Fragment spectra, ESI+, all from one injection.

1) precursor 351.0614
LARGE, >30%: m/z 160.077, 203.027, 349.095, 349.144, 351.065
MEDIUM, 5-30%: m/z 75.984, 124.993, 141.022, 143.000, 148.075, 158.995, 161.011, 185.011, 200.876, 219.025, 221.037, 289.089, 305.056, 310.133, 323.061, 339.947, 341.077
Precursor loses CH2O2 to 305.056. Formula: undetermined. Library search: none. Observed at 34 s.

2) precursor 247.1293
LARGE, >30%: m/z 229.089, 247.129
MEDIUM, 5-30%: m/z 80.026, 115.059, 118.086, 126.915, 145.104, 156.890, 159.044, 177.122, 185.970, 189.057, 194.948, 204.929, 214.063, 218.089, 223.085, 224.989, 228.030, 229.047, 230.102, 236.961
Ion formula C10H19N2O5+; adduct and structure open. A better scan would help confirm this. Observed at 45 s.

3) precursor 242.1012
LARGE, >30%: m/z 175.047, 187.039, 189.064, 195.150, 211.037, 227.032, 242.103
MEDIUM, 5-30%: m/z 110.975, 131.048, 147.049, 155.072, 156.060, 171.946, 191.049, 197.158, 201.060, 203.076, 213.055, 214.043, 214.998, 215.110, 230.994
Ion formula C9H17NNaO5+; adduct and structure open. This ion alone may not settle the call. Some main peaks are unassigned, so the spectrum may be mixed. Observed at 67 s.

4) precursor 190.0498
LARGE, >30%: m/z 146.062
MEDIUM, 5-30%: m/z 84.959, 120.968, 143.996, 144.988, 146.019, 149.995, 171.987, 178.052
Ion formula C10H8NO3+; adduct and structure open. A better scan would help confirm this. Observed at 68 s.

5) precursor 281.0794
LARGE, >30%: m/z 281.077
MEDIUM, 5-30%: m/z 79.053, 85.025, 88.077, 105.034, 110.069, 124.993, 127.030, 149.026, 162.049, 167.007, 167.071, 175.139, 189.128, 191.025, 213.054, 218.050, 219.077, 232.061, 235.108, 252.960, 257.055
Ion formula C15H14NaO4+; adduct and structure open. This ion alone may not settle the call. Observed at 72 s.

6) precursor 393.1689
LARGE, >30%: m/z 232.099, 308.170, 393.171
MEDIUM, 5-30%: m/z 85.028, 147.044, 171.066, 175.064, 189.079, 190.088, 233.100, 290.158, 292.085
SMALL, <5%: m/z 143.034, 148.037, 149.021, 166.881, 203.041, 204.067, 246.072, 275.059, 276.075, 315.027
Precursor loses C8H13NO5 to 190.088. Candidate ion formulas, none certain: C16H29N2O7S+, score 0.10. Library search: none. Observed at 74 s.

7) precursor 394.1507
LARGE, >30%: m/z 232.098 [C13H14NO3+], 394.154 [precursor]
MEDIUM, 5-30%: m/z 171.069, 189.079, 190.088 [C11H12NO2+], 232.057, 233.098, 234.112 [C13H16NO3+]
SMALL, <5%: m/z 85.027 [C4H5O2+], 125.023, 130.079, 144.104, 147.044 [C9H7O2+], 148.045, 170.046, 191.093, 197.106, 222.068, 257.034, 264.129, 283.162, 351.155
C19H24NO8+; most likely C19H23NO8 as [M+H]+. No structure assigned. A better scan would help confirm this. Confidence 0.71. Observed at 75 s.

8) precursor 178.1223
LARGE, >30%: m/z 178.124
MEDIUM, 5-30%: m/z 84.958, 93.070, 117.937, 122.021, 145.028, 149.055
Ion formula probably C11H16NO+. Observed at 82 s.

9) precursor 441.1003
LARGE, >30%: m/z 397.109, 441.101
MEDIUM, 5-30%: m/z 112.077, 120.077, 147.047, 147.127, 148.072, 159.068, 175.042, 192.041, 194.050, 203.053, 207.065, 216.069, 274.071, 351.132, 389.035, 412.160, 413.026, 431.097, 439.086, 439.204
Ion formula probably C17H22NaO12+. A better scan would help confirm this. Observed at 85 s.

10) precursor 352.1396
LARGE, >30%: m/z 190.086 [C11H12NO2+], 352.140 [precursor]
SMALL, <5%: m/z 144.060, 144.082 [C10H10N+], 160.078, 173.040, 175.121, 191.092, 191.180, 192.066, 192.095, 219.013, 230.136, 232.116, 275.991, 290.999, 317.108, 318.376, 332.073, 350.120, 350.148
C17H22NO7+; most likely C17H21NO7 as [M+H]+. No structure assigned. A better scan would help confirm this. Confidence 0.91. Observed at 86 s.
Ranked candidates for C17H21NO7 [M+H]+: Cn1c(=O)cc(COC2OC(CO)C(O)C(O)C2O)c2ccccc21 (in silico) 0.11 | Cn1c(COC2OC(CO)C(O)C(O)C2O)cc(=O)c2ccccc21 (in silico) 0.08 | something else 0.81

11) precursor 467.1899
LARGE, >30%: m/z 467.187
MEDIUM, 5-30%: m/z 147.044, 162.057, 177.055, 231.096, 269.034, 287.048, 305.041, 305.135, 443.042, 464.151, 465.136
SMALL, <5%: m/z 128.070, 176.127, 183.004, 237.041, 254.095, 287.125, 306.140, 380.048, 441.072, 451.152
Ion formula probably C21H32NaO10+. A better scan would help confirm this. Observed at 87 s.

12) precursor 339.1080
LARGE, >30%: m/z 147.044 [C9H7O2+]
MEDIUM, 5-30%: m/z 119.050 [C8H7O+], 148.049, 337.106
SMALL, <5%: m/z 91.054
Tentatively 4-P-Coumaroylquinic acid, O=C(C=Cc1ccc(O)cc1)OC1C(O)CC(O)(C(=O)O)CC1O or a related isomer (C16H18O8, [M+H]+). Confidence 0.67. Observed at 88 s.
Ranked candidates for C16H18O8 [M+H]+: O=C(C=Cc1ccc(O)cc1)OC1CC(O)(C(=O)O)CC(O)C1O 0.26 | 4-P-Coumaroylquinic acid, O=C(C=Cc1ccc(O)cc1)OC1C(O)CC(O)(C(=O)O)CC1O 0.15 | O=C(C=Cc1ccc(O)cc1)OC1(C(=O)O)CC(O)C(O)C(O)C1 0.05 | O=C(C=Cc1ccc(O)cc1)OC(=O)C1(O)CC(O)C(O)C(O)C1 0.04 | something else 0.50

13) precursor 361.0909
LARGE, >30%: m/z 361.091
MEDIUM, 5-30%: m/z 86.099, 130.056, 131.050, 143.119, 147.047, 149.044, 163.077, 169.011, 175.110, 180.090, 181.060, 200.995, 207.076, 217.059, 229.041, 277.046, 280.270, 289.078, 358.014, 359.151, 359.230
Ion formula C16H18NaO8+; adduct and structure open. A better scan would help confirm this. Observed at 89 s.

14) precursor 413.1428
LARGE, >30%: m/z 136.063, 162.042, 281.101
MEDIUM, 5-30%: m/z 119.048, 137.063, 147.045 [C9H7O2+], 149.062, 156.099, 163.041, 177.056 [C10H9O3+], 201.113, 207.062, 242.999, 275.135, 281.038, 282.102, 289.085, 307.052, 343.013, 368.880, 411.080, 413.139 [precursor]
Tentatively N6-Threonylcarbamoyladenosine, CC(O)C(NC(=O)Nc1ncnc2c1ncn2C1OC(CO)C(O)C1O)C(=O)O (C15H20N6O8, [M+H]+). Confidence 0.52. Observed at 90 s.
Ranked candidates for C15H20N6O8 [M+H]+: N6-Threonylcarbamoyladenosine, CC(O)C(NC(=O)Nc1ncnc2c1ncn2C1OC(CO)C(O)C1O)C(=O)O 0.52 | CC(O)C(NC(=O)Nc1ncnc2c1ncn2C1(CO)OCC(O)C1O)C(=O)O 0.07 | CC(O)C(NC(=O)Nc1ncnc2c1ncn2C1(O)COC(CO)C1O)C(=O)O 0.04 | something else 0.37

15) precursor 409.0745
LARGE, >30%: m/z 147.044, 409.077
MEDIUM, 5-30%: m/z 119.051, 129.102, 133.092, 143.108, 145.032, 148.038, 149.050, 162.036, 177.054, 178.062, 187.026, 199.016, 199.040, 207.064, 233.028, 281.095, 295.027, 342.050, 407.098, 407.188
Fragments with one fitting formula: 143.108 C8H15O2+. Candidate ion formulas, none certain: C14H21N2O8S2+, score 0.11. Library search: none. Observed at 90 s.

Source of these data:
Organism or sample type: Citrus sinensis
Instrument: maXis 4G
Preparation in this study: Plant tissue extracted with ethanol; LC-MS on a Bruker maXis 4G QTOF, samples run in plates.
Sample metadata: material: Roots; hlb disease rating: 1; strain: Hamlin; genotype: rootstock: Swingle
Data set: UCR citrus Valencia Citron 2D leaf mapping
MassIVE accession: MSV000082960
